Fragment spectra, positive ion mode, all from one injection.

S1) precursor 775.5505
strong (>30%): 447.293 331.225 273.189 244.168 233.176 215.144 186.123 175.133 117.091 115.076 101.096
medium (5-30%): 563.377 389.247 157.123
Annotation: Small ions: 157.123 C9H17O2+, 101.096 C6H13O+. Eluted at 8.6 min.

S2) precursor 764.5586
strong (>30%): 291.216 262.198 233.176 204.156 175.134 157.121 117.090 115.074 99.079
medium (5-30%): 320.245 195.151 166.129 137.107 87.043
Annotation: Ion formula probably C44H79NO7P+. This scan alone may not settle the call. Eluted at 8.6 min.

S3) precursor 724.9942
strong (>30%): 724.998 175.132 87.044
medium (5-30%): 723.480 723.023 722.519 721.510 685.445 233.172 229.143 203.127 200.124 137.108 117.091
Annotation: Small ions: 137.108 C8H13N2+, 87.044 C4H7O2+. Eluted at 8.6 min.

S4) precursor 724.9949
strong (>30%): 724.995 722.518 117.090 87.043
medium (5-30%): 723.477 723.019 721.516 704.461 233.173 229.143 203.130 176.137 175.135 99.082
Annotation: Small ions: 87.043 C4H7O2+. Eluted at 8.6 min.

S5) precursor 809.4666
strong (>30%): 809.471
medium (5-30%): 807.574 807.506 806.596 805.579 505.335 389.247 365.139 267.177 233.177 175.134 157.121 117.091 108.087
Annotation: Ion formula probably C43H69O14+. Eluted at 8.7 min.

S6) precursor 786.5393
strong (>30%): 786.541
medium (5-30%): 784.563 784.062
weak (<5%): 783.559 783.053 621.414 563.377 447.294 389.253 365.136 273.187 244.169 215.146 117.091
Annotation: Ion formula probably C46H77NO7P+. This scan alone may not settle the call. Eluted at 8.6 min.

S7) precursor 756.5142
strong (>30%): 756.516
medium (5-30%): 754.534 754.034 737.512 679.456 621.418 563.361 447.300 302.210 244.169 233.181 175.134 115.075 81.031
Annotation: Ion formula probably C41H75NO9P+. This scan alone may not settle the call. Eluted at 8.5 min.
Peak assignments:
m/z 756.516 C41H75NO9P+ (precursor)
m/z 679.456 C38H66NO7P+•
m/z 621.418 C35H60NO6P+•
m/z 447.300 C27H44O3P+
m/z 302.210 C19H28NO2+
m/z 244.169 C16H22NO+
m/z 175.134 C9H19O3+
m/z 115.075 C6H11O2+

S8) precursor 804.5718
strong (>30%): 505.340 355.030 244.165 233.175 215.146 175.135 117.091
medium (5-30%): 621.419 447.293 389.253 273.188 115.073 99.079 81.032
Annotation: Small ions: 117.091 C6H13O2+. Eluted at 8.7 min.

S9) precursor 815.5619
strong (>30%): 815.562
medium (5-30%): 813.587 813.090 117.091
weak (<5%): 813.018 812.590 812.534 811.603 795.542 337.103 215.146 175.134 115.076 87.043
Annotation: Small ions: 115.076 C6H11O2+, 87.043 C4H7O2+. Eluted at 8.7 min.

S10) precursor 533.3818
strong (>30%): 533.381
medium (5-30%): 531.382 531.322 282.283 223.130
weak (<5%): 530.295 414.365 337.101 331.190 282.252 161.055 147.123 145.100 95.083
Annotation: Small ions: 147.123 C5H15N4O+, 145.100 C11H13+. Eluted at 8.5 min.

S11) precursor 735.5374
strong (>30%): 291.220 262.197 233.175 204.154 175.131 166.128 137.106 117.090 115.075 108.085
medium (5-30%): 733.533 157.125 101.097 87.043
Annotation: Small ions: 101.097 C6H13O+, 87.043 C4H7O2+. Eluted at 8.4 min.

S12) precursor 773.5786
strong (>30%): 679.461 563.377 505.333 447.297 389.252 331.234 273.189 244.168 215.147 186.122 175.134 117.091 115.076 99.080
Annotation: Small ions: 115.076 C6H11O2+. Eluted at 8.6 min.

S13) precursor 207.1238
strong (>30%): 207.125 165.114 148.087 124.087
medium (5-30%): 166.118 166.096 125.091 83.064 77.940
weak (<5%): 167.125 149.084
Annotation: Composition C10H15N4O+; not identified further. This scan alone may not settle the call. Eluted at 8.5 min.
Peak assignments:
m/z 207.125 C10H15N4O+ (precursor)
m/z 165.114 C8H13N4+ (loss of C2H2O)
m/z 148.087 C8H10N3+ (loss of C2H5NO)
m/z 124.087 C6H10N3+ (loss of C4H5NO)

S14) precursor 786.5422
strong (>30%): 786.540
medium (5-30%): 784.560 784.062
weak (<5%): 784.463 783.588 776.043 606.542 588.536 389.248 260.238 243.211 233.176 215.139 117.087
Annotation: Ion formula probably C46H77NO7P+. This scan alone may not settle the call. Eluted at 8.5 min.

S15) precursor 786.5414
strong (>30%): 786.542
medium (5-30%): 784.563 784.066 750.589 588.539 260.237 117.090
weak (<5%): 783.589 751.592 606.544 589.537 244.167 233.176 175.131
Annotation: Ion formula probably C46H77NO7P+. This scan alone may not settle the call. Eluted at 8.5 min.

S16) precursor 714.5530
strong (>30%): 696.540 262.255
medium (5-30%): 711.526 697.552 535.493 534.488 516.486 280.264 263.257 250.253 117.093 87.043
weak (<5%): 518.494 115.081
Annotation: Composition C40H76NO9+; not identified further. Eluted at 8.6 min.

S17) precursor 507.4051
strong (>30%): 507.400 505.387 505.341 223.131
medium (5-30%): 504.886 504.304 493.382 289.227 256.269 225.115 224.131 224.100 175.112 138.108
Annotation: Ion formula probably C31H55O5+. Eluted at 8.5 min.

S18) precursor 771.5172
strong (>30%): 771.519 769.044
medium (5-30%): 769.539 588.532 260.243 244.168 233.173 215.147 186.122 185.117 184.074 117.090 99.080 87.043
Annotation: Small ions: 87.043 C4H7O2+. Eluted at 8.7 min.

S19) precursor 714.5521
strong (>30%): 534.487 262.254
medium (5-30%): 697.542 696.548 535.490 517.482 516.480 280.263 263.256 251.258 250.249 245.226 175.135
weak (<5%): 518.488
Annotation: Tentatively the lipid HexCer 34:2;O3 (C40H75NO9, [M+H]+). This scan alone may not settle the call. Eluted at 8.5 min.
Peak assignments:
m/z 534.487 C34H64NO3+ (loss of C6H12O6)
m/z 517.482 C31H65O5+ (loss of C9H11NO4)
m/z 280.263 C18H34NO+
m/z 262.254 C18H32N+
m/z 245.226 C18H29+

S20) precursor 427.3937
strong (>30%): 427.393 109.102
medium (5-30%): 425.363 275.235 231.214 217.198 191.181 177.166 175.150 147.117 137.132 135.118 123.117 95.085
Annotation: Composition C30H51O+; not identified further. Eluted at 8.7 min.

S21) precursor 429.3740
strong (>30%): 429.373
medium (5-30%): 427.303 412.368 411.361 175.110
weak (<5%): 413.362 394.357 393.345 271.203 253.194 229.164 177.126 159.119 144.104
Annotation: Composition C29H49O2+; not identified further. Eluted at 8.5 min.

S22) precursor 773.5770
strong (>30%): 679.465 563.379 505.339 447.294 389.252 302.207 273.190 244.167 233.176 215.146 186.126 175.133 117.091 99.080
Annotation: Small ions: 117.091 C6H13O2+. Eluted at 8.6 min.

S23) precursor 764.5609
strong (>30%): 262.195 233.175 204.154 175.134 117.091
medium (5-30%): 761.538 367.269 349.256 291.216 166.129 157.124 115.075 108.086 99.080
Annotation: Tentatively the lipid PC 36:4 (C44H80NO8P, [M+H-H2O]+). This scan alone may not settle the call. Eluted at 8.6 min.
Peak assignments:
m/z 233.175 C12H25O4+
m/z 175.134 C9H19O3+
m/z 117.091 C6H13O2+
m/z 115.075 C6H11O2+
m/z 99.080 C6H11O+

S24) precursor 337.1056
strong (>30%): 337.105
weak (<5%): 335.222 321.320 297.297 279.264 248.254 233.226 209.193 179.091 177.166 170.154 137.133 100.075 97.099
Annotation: Ion formula probably C18H18NaO5+. This scan alone may not settle the call. Eluted at 8.4 min.

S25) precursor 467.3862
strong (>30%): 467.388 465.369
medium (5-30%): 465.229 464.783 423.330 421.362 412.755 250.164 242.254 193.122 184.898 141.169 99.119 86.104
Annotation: Ion formula probably C30H52NaO2+. Eluted at 8.7 min.

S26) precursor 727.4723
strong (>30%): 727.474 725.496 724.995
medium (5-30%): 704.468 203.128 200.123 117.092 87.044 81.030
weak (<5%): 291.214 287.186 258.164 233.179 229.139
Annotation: Small ions: 87.044 C4H7O2+. Eluted at 8.6 min.

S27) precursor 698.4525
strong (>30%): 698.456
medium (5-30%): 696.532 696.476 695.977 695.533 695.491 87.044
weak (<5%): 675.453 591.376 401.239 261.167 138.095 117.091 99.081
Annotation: Small ions: 99.081 C6H11O+, 87.044 C4H7O2+. Eluted at 8.5 min.

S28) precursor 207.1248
strong (>30%): 207.126 165.113
medium (5-30%): 166.115 166.092 148.087 124.085
weak (<5%): 190.102 188.092 150.060 149.088 143.085 125.070 83.058
Annotation: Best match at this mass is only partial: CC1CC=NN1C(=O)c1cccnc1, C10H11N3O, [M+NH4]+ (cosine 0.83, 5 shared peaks). Mass differences fit C2H2O to 165.113. Eluted at 8.5 min.

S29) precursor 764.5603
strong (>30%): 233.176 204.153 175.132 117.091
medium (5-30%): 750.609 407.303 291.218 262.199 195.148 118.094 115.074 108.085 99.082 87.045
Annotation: Tentatively the lipid PC O-36:6 (C44H78NO7P, [M+H]+). This scan alone may not settle the call. Eluted at 8.6 min.
Peak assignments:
m/z 407.303 C24H41NO4+•
m/z 233.176 C12H25O4+
m/z 175.132 C9H19O3+
m/z 117.091 C6H13O2+
m/z 87.045 C4H7O2+

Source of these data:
Organism: Homo sapiens
MS platform: maXis
Preparation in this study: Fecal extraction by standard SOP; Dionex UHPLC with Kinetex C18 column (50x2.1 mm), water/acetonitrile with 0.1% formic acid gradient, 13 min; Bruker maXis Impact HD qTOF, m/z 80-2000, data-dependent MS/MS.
Material: feces
Dataset: Danone fermentation study
